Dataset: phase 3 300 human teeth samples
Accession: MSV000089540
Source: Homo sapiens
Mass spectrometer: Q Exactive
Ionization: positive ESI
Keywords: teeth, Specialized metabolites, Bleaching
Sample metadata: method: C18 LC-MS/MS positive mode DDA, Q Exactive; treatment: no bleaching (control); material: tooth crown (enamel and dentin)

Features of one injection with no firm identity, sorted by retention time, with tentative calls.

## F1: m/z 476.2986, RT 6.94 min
• [83.989,3]
• [89.060,3]
• [95.085,4] [C7H11+]
• [97.065,5] [C6H9O+]
• [107.967,4]
• [123.081,4] [C8H11O+]
• [137.058,3] [C6H10NaO2+]
• [420.235,14] [C21H35NNaO6+]
• [439.059,3]
• [476.298,100] [C25H43NNaO6+ precursor]
Interpretation: Ion formula probably C25H43NNaO6+. A better scan would help confirm this. Confidence 0.85.

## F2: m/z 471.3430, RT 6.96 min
• [136.076,3]
• [149.096,5] [C10H13O+]
• [151.112,2]
• [154.087,1]
• [176.107,11] [C11H14NO+]
• [177.111,2]
• [178.123,43] [C11H16NO+]
• [179.126,8]
• [194.118,1]
• [204.102,4] [C12H14NO2+]
• [206.118,2]
• [222.113,11] [C12H16NO3+]
• [223.116,2]
• [224.128,3]
• [240.123,3]
• [250.108,100] [C13H16NO4+]
• [251.111,24]
• [252.112,2]
• [268.092,1]
• [268.118,13]
• [269.122,3]
Interpretation: Ion formula probably C25H47N2O6+. Another ion of the same compound would help confirm this. Confidence 0.65.

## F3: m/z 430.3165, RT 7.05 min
• [89.060,7]
• [97.065,14] [C6H9O+]
• [99.044,11] [C5H7O2+]
• [101.060,7] [C5H9O2+]
• [107.086,9] [C8H11+]
• [109.065,48] [C7H9O+]
• [109.102,4] [C8H13+]
• [110.068,8]
• [111.044,6] [C6H7O2+]
• [111.080,9] [C7H11O+]
• [113.059,5] [C6H9O2+]
• [119.086,75] [C9H11+]
• [123.041,5]
• [123.081,10] [C8H11O+]
• [125.060,7] [C7H9O2+]
• [129.055,7] [C6H9O3+]
• [133.087,5]
• [135.081,33] [C9H11O+]
• [137.060,10] [C8H9O2+]
• [147.065,6] [C6H11O4+]
• [181.050,100] [C9H9O4+]
• [182.053,46]
• [183.055,11]
• [199.061,7] [C9H11O5+]
• [200.064,7]
• [255.122,6]
• [256.126,8]
• [393.224,5]
Interpretation: Ion formula probably C23H44NO6+. The call may need more than this one scan. Confidence 0.56.
